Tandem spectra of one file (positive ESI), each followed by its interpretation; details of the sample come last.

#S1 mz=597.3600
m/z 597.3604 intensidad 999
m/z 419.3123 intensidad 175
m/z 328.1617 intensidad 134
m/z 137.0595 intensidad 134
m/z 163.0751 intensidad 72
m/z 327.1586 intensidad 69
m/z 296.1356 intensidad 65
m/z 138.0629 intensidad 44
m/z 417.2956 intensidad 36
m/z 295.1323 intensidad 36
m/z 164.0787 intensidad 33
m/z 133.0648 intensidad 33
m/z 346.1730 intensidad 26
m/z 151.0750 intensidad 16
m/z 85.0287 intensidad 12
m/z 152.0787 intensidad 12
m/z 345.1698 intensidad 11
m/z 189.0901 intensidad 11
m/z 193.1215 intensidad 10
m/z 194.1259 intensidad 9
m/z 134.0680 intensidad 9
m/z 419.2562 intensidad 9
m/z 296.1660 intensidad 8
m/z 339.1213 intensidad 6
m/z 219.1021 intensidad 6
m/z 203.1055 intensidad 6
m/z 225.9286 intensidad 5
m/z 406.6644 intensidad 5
Low-mass fragments fit 85.0287 C4H5O2+. Elutes at 395 s.

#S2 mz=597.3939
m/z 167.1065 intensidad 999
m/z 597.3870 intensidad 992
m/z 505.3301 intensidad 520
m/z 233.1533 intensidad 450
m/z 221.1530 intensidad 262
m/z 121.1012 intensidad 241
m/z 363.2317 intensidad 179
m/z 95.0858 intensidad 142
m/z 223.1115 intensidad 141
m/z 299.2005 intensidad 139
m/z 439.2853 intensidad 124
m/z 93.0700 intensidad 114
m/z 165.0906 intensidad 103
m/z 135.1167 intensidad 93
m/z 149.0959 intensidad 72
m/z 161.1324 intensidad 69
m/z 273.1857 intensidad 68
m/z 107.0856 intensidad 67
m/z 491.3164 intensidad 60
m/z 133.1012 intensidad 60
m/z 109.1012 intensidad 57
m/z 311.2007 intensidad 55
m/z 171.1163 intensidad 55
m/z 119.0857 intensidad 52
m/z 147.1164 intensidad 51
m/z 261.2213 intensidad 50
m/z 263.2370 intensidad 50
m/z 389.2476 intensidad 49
Formula candidates: C40H53O4+, score 0.83. If right, neutral C40H52O4, [M+H]+. If C40H53O4+: main product ions: 505.3301 C33H45O4+, 491.3164 C32H43O4+, 439.2853 C28H39O4+, 389.2476 C27H33O2+, 363.2317 C25H31O2+, 311.2007 C21H27O2+, 299.2005 C20H27O2+, 273.1857 C18H25O2+, 263.2370 C18H31O+, 261.2213 C18H29O+, 233.1533 C15H21O2+, 223.1115 C16H15O+, 221.1530 C14H21O2+, 171.1163 C13H15+, 167.1065 C10H15O2+, 165.0906 C10H13O2+, 161.1324 C12H17+, 149.0959 C10H13O+, 147.1164 C11H15+, 135.1167 C10H15+, 133.1012 C10H13+, 121.1012 C9H13+, 119.0857 C9H11+, 109.1012 C8H13+, 107.0856 C8H11+, 95.0858 C7H11+, 93.0700 C7H9+. Elutes at 449 s.

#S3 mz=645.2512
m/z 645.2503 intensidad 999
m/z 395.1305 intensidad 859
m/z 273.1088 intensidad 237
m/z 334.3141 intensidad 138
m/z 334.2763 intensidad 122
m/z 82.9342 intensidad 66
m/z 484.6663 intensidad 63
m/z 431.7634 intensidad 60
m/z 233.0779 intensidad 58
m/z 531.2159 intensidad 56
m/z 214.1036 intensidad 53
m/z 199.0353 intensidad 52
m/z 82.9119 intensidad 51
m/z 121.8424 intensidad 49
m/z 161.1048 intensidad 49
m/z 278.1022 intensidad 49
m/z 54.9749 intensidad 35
Tentative composition C31H42NaO13+. Elutes at 400 s.
Peaks: 645.2503: precursor; 395.1305: C17H24NaO9+; 273.1088: C14H18NaO4+; 233.0779: C11H14NaO4+

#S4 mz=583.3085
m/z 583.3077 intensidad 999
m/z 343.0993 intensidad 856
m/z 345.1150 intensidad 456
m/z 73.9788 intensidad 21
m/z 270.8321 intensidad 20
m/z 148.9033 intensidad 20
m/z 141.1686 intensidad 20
Formula candidates: C28H48NaO11+, score 0.17. Elutes at 401 s.

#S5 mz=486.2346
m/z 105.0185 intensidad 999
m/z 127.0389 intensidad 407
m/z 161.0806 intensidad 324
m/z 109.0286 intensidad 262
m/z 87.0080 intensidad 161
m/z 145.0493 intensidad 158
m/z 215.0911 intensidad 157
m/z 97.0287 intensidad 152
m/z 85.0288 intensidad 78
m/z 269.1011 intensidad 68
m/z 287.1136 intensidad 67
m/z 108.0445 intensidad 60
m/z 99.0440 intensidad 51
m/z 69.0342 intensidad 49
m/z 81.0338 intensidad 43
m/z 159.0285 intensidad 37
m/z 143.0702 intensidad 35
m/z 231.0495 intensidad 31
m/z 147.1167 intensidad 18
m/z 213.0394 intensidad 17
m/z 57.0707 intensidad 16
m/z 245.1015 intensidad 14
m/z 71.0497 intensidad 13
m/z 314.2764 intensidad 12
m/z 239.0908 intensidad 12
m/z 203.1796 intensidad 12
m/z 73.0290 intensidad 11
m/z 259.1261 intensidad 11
Low-mass fragments fit 161.0806 C7H13O4+, 145.0493 C6H9O4+, 127.0389 C6H7O3+, 109.0286 C6H5O2+, 108.0445 C6H6NO+, 105.0185 C3H5O4+, 99.0440 C5H7O2+, 97.0287 C5H5O2+, 87.0080 C3H3O3+, 85.0288 C4H5O2+. Elutes at 434 s.

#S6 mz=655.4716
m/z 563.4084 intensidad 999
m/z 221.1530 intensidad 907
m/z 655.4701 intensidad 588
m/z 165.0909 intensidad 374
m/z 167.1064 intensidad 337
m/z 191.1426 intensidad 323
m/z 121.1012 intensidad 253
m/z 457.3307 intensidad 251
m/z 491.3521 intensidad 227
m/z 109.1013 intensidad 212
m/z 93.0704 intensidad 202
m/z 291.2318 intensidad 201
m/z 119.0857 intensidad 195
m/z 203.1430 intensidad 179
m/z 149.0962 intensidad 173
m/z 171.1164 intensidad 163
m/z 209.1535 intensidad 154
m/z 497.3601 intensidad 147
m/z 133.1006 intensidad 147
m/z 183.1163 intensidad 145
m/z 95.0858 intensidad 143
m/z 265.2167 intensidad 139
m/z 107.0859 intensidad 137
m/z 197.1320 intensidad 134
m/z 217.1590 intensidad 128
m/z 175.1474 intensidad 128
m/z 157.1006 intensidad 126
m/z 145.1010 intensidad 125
Formula candidates: C44H63O4+, score 0.57. If right, neutral C44H62O4, [M+H]+. If C44H63O4+: main product ions: 563.4084 C37H55O4+, 491.3521 C33H47O3+, 457.3307 C29H45O4+, 291.2318 C19H31O2+, 265.2167 C17H29O2+, 221.1530 C14H21O2+, 217.1590 C15H21O+, 209.1535 C13H21O2+, 203.1430 C14H19O+, 197.1320 C15H17+, 191.1426 C13H19O+, 183.1163 C14H15+, 175.1474 C13H19+, 171.1164 C13H15+, 167.1064 C10H15O2+, 165.0909 C10H13O2+, 157.1006 C12H13+, 149.0962 C10H13O+, 145.1010 C11H13+, 133.1006 C10H13+, 121.1012 C9H13+, 119.0857 C9H11+, 109.1013 C8H13+, 107.0859 C8H11+, 95.0858 C7H11+, 93.0704 C7H9+. Elutes at 459 s.

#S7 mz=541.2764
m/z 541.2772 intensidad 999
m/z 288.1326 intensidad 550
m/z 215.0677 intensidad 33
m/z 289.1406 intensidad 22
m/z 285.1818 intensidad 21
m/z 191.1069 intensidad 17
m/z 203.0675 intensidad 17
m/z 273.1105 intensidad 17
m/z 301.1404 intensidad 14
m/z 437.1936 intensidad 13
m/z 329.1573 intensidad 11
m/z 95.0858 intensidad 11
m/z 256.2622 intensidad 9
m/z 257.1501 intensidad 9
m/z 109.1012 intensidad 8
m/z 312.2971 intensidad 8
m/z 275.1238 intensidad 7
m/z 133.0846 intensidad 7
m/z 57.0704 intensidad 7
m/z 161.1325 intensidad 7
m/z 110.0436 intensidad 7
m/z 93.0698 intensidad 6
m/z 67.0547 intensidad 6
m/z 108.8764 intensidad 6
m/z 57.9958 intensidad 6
Not annotated. Elutes at 499 s.

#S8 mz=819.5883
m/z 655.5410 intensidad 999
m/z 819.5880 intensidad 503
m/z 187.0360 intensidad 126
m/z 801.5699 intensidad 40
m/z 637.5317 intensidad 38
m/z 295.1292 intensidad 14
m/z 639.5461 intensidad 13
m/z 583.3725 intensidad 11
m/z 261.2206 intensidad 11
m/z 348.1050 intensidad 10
Tentative composition C53H80NaO5+. Elutes at 468 s.
Peaks: 819.5880: precursor; 655.5410: C44H72NaO2+; 187.0360: C9H8NaO3+

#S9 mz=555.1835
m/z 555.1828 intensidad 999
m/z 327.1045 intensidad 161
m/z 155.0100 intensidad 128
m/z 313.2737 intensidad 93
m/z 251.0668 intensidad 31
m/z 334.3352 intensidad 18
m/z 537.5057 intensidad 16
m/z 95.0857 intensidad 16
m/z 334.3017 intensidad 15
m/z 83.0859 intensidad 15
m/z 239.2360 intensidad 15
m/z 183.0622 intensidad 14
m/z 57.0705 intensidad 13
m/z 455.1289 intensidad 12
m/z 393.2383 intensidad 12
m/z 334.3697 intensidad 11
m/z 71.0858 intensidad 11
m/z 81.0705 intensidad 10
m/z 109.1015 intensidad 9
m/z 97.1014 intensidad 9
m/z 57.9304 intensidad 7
Low-mass fragments fit 109.1015 C8H13+, 97.1014 C7H13+, 95.0857 C7H11+, 83.0859 C6H11+, 71.0858 C5H11+. Elutes at 442 s.

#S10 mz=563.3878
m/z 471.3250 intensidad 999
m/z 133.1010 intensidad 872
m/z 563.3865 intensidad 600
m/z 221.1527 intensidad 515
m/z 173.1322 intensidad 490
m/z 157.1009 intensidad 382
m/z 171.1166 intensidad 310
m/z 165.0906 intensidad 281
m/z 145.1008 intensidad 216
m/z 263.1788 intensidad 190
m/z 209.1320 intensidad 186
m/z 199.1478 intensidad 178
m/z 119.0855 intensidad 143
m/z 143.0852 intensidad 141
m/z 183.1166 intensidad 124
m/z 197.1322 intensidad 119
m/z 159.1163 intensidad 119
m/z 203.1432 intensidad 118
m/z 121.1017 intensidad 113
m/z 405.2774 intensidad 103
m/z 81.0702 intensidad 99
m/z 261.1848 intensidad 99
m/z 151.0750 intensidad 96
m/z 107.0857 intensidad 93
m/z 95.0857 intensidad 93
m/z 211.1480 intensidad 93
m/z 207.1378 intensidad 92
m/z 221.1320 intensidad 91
C40H51O2+; most likely C40H50O2 as [M+H]+. No structure assigned. Likely class: Prenol lipids. Elutes at 465 s.
Peaks: 563.3865: precursor; 471.3250: C33H43O2+ (C7H8 lost); 263.1788: C20H23+; 261.1848: C17H25O2+; 221.1527: C14H21O2+; 221.1320: C17H17+; 211.1480: C16H19+; 209.1320: C16H17+; 207.1378: C13H19O2+; 203.1432: C14H19O+; 199.1478: C15H19+; 197.1322: C15H17+; 183.1166: C14H15+; 173.1322: C13H17+; 171.1166: C13H15+; 165.0906: C10H13O2+; 159.1163: C12H15+; 157.1009: C12H13+; 151.0750: C9H11O2+; 145.1008: C11H13+; 143.0852: C11H11+; 133.1010: C10H13+; 121.1017: C9H13+; 119.0855: C9H11+; 107.0857: C8H11+; 95.0857: C7H11+; 81.0702: C6H9+

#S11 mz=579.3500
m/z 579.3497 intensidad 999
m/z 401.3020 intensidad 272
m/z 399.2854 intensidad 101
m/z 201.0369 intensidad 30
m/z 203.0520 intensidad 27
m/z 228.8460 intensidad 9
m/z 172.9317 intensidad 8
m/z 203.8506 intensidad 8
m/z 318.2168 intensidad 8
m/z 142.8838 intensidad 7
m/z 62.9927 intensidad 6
Unknown. Elutes at 430 s.

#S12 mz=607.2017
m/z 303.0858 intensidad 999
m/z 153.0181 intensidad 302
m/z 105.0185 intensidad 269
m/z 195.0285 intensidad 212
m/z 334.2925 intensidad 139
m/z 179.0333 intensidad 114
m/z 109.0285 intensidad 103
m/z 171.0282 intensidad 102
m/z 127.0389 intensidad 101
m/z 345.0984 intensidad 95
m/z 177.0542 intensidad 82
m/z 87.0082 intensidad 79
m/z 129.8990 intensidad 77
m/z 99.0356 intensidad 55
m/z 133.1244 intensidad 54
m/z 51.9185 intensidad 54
C29H35O14+; most likely C29H34O14 as [M+H]+. No structure assigned. Elutes at 403 s.
Ranked candidates for C29H34O14 [M+H]+: 0.30 COc1ccc(C2CC(=O)c3c(O)cc(OC4OC(COC5CC6CC5(O)C(O)C6O)C(O)C(O)C4O)cc3O2)cc1O; 0.70 something else
Peaks: 303.0858: C16H15O6+; 195.0285: C9H7O5+; 179.0333: C9H7O4+; 177.0542: C10H9O3+; 171.0282: C7H7O5+; 153.0181: C7H5O4+; 127.0389: C6H7O3+; 109.0285: C6H5O2+; 105.0185: C3H5O4+; 87.0082: C3H3O3+

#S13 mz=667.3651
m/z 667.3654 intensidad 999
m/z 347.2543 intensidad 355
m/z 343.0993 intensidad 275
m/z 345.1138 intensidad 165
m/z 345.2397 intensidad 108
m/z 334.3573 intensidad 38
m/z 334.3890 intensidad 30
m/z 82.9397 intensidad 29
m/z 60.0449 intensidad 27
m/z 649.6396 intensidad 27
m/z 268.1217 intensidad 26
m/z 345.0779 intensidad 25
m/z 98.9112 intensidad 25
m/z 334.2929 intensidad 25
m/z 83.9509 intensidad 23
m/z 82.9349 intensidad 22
Unknown. Elutes at 448 s.

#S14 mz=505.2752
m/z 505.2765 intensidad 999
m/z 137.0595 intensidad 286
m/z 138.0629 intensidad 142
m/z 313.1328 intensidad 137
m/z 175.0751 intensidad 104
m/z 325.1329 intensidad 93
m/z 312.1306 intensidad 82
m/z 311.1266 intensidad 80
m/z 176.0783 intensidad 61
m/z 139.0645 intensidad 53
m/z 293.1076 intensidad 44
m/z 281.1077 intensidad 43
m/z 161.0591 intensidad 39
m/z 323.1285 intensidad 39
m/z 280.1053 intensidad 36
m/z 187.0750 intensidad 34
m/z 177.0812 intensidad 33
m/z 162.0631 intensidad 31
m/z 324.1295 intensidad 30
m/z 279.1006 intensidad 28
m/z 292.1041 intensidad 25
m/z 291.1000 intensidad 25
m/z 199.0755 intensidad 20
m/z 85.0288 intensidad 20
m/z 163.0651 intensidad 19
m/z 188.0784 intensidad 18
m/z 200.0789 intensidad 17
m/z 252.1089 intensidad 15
Low-mass fragments fit 137.0595 C8H9O2+, 85.0288 C4H5O2+. Elutes at 394 s.

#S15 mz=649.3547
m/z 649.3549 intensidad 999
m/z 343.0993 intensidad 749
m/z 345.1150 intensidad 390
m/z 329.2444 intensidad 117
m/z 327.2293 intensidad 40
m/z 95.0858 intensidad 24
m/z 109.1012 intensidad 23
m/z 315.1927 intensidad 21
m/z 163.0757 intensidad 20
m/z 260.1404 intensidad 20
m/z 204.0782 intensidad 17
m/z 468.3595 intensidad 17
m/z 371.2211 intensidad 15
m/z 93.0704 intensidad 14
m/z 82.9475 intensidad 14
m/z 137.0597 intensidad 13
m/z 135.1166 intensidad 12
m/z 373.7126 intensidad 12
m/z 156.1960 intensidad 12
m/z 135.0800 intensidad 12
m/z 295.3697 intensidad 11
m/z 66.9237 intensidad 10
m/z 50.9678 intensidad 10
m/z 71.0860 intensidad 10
Formula candidates: C33H54NaO11+, score 0.33. Elutes at 469 s.

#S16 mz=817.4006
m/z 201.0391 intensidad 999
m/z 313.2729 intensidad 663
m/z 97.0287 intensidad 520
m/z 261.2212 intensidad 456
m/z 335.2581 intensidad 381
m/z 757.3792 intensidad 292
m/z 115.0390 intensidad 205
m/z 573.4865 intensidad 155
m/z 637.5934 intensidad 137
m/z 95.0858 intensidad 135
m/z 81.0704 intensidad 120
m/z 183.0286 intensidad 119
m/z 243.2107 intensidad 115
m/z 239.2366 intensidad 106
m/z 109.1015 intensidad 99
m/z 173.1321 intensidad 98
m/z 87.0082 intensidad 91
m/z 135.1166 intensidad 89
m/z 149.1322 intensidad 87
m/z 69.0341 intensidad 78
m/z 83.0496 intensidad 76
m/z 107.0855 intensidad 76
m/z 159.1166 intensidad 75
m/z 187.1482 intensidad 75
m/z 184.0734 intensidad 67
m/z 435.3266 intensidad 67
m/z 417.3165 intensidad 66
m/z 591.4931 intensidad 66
Losses from the precursor: C2H4O2 to 757.3792. Low-mass fragments fit 173.1321 C13H17+, 159.1166 C12H15+, 149.1322 C11H17+, 135.1166 C10H15+, 115.0390 C5H7O3+, 109.1015 C8H13+, 107.0855 C8H11+, 97.0287 C5H5O2+, 95.0858 C7H11+. Elutes at 457 s.

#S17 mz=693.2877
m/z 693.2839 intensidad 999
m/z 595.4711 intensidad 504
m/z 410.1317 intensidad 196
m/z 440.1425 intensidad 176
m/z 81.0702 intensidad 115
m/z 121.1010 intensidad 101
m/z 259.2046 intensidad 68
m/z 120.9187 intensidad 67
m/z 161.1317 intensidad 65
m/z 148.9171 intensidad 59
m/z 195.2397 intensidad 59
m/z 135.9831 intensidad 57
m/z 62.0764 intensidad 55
Low-mass fragments fit 121.1010 C9H13+, 81.0702 C6H9+. Elutes at 452 s.

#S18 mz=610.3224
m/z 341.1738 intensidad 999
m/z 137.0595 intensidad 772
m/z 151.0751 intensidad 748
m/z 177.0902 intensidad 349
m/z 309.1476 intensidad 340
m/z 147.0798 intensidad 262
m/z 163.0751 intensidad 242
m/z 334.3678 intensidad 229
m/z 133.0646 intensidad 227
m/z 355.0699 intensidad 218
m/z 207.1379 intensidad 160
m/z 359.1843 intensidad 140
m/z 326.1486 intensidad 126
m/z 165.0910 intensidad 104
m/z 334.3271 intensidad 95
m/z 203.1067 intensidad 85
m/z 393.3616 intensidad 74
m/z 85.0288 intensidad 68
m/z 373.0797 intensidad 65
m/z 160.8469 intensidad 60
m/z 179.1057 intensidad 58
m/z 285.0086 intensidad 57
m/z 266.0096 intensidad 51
Low-mass fragments fit 165.0910 C10H13O2+, 137.0595 C8H9O2+, 85.0288 C4H5O2+. Elutes at 417 s.

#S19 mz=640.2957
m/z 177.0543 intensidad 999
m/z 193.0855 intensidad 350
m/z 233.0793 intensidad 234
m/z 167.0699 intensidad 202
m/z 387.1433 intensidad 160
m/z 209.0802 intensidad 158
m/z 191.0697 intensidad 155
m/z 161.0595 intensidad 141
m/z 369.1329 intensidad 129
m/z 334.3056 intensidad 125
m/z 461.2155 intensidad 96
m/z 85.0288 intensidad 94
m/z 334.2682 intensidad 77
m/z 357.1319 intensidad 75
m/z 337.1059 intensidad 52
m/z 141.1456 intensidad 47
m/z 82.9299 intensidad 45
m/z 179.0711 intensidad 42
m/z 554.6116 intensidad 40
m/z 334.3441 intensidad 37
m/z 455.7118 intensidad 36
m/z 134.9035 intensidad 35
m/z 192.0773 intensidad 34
Tentative composition C31H46NO13+. This ion alone may not settle the call. Elutes at 400 s.
Peaks: 461.2155: C25H33O8+; 387.1433: C21H23O7+; 209.0802: C11H13O4+; 193.0855: C11H13O3+; 191.0697: C11H11O3+; 179.0711: C10H11O3+; 177.0543: C10H9O3+; 167.0699: C9H11O3+; 161.0595: C10H9O2+; 85.0288: C4H5O2+

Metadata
Sample origin: Silphium terebinthinaceum
MS platform: Orbitrap Fusion
Study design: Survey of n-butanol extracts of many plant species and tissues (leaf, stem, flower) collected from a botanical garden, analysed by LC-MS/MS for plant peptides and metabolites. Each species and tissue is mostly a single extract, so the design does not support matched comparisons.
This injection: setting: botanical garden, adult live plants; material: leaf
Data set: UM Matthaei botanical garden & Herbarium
